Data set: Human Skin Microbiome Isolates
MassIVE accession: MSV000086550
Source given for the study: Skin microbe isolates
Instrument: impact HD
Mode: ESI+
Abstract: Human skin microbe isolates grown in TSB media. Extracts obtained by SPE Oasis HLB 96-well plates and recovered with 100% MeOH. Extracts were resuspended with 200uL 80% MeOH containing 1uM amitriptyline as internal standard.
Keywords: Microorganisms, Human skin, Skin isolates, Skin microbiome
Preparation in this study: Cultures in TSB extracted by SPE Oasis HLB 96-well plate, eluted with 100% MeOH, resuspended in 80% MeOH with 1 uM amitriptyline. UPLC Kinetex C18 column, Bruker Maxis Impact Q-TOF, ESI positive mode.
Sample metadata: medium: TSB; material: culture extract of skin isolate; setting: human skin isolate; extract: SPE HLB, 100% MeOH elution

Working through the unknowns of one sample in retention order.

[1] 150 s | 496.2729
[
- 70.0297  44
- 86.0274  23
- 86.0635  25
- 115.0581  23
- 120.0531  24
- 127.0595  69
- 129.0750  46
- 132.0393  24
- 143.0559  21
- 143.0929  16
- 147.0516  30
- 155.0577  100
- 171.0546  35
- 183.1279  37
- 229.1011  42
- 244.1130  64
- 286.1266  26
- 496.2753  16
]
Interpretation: By mass alone: 143.0929 C5H11N4O+.

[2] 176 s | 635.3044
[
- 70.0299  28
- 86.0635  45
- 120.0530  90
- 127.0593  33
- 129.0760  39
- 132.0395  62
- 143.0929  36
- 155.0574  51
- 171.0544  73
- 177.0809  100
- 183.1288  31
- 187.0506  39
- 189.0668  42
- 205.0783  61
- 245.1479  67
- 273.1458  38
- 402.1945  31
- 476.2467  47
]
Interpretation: By mass alone: 143.0929 C5H11N4O+.

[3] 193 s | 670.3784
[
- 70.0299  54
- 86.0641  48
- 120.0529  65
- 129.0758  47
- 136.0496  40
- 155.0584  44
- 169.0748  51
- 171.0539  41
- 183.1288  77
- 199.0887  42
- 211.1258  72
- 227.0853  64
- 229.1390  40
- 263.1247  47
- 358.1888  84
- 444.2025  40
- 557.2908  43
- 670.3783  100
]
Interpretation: Not annotated.

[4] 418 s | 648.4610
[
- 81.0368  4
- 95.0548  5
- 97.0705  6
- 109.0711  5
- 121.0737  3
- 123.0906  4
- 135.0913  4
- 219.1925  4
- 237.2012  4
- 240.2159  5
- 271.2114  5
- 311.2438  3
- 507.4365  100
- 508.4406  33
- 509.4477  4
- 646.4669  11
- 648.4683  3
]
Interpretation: Ion formula C34H67NO8P+; adduct and structure open.

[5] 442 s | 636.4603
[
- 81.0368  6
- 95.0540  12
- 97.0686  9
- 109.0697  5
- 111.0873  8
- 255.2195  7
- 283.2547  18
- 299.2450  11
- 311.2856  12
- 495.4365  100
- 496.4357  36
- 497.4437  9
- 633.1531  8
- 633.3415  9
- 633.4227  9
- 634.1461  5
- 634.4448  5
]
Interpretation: Ion formula C33H67NO8P+; adduct and structure open.
